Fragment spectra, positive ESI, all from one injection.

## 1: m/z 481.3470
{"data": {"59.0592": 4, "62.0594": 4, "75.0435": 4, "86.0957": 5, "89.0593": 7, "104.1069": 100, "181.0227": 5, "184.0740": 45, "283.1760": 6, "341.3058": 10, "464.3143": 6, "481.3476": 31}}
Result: Tentative composition C24H51NO6P+. The selected precursor is its M+1 isotope peak. Confidence 0.56. Elutes at 560 s.

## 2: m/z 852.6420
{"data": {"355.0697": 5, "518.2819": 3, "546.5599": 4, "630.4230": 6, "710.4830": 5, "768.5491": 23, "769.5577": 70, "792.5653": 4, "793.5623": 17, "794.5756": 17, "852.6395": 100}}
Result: C47H92NNaO8P+; most likely C47H92NO8P as [M+Na]+. No structure assigned. This scan alone may not settle the call. Confidence 0.72. Elutes at 633 s.
Annotated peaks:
768.5491 C41H80NNaO8P+
852.6395 precursor

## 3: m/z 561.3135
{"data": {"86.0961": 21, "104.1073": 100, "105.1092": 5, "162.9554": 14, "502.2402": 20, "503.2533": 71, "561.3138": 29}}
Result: Neutral losses: C3H9N to 502.2402. Small ions: 104.1073 C5H14NO+, 86.0961 C5H12N+. No confident formula. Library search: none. Elutes at 636 s.

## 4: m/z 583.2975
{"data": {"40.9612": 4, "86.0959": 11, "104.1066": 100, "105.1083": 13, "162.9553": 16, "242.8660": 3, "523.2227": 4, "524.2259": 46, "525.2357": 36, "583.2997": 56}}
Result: A weak lead: LPC 20:4 or its isomer PC O-20:4, C28H50NO7P, [M+K]+. The selected precursor is its M+1 isotope peak. Confidence 0.60. Elutes at 665 s.

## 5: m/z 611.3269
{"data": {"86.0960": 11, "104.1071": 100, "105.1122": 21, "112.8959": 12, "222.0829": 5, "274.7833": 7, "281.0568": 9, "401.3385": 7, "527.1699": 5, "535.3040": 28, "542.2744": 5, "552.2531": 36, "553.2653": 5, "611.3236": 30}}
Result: Neutral losses: C3H9N to 552.2531. Small ions: 104.1071 C5H14NO+, 86.0960 C5H12N+. No confident formula. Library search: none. Elutes at 707 s.

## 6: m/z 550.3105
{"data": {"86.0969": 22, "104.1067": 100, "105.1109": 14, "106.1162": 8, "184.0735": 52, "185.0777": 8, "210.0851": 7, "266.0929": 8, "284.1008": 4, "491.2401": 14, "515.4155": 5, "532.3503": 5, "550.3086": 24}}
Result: Small ions: 104.1067 C5H14NO+, 86.0969 C5H12N+. No confident formula. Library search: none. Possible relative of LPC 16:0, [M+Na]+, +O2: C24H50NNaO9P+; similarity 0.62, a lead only. Elutes at 722 s.

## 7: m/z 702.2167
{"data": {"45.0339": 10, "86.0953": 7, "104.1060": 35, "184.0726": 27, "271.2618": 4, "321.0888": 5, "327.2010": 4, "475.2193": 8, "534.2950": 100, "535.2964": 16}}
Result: Small ions: 104.1060 C5H14NO+, 86.0953 C5H12N+, 45.0339 C2H5O+. No confident formula. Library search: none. Elutes at 725 s.

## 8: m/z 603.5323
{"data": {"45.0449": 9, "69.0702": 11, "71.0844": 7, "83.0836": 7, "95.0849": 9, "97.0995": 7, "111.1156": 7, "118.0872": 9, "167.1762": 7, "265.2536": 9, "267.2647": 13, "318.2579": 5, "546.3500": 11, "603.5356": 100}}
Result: Tentative composition C39H71O4+. This spectrum alone may not be enough to confirm it. Elutes at 913 s.

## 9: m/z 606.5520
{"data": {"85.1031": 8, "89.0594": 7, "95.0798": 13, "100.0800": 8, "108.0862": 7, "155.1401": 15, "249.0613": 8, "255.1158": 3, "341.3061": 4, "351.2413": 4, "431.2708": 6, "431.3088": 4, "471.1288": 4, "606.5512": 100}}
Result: Small ions: 89.0594 C4H9O2+. No confident formula. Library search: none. Elutes at 1137 s.

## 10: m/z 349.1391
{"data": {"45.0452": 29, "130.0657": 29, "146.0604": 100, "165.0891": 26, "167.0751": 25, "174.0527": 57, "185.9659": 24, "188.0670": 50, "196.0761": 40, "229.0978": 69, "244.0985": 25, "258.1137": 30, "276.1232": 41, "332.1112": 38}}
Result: Tentative composition C17H21N2O6+. Confidence 0.60. Elutes at 1610 s.
Annotated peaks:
130.0657 C9H8N+
146.0604 C9H8NO+
196.0761 C13H10NO+
229.0978 C13H13N2O2+
258.1137 C15H16NO3+
276.1232 C15H18NO4+
332.1112 C17H18NO6+

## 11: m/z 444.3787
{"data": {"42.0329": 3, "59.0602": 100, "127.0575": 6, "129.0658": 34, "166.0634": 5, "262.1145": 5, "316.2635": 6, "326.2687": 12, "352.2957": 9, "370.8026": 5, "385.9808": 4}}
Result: Formula candidates: C24H50N3O4+ (69% of fragment height). The first would be C24H49N3O4 as [M+H]+. Under C24H50N3O4+: fragments: 326.2687 C19H36NO3+, 316.2635 C21H34NO+, 129.0658 C5H9N2O2+, 59.0602 C2H7N2+. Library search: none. Elutes at 1796 s.

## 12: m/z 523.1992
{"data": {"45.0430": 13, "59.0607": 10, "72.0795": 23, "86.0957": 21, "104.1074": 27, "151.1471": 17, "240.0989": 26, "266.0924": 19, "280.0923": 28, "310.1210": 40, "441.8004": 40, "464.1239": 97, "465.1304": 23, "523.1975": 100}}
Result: Neutral losses: C3H9N to 464.1239. Small ions: 104.1074 C5H14NO+, 86.0957 C5H12N+, 72.0795 C4H10N+, 59.0607 C2H7N2+. No confident formula. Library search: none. Elutes at 2075 s.

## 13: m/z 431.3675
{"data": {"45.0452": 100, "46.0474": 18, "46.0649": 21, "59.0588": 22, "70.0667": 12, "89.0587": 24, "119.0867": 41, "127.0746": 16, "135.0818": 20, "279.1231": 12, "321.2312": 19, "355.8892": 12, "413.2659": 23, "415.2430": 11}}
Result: Small ions: 89.0587 C4H9O2+, 46.0649 C2H8N+. No confident formula. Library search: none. Elutes at 2260 s.

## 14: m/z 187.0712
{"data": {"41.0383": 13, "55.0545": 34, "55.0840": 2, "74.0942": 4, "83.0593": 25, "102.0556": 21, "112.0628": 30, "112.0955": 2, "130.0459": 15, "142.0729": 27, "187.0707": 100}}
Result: Tentative composition C7H11N2O4+. Confidence 0.52. Elutes at 2507 s.
Annotated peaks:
41.0383 C3H5+
55.0545 C4H7+
83.0593 C4H7N2+
102.0556 C4H8NO2+
187.0707 precursor

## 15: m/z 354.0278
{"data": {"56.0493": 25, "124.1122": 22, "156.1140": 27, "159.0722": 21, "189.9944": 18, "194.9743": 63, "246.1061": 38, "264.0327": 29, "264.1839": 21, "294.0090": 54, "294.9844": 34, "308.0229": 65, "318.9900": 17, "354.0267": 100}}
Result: Neutral losses: H2O + NH3 to 318.9900, CH2O2 to 308.0229. Small ions: 124.1122 C8H14N+, 56.0493 C3H6N+. No confident formula. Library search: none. Elutes at 2826 s.

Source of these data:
Organism: Homo sapiens
Mass spectrometer: 6545 Q-TOF LC/MS
This injection: dose: 10 uL injection
Study: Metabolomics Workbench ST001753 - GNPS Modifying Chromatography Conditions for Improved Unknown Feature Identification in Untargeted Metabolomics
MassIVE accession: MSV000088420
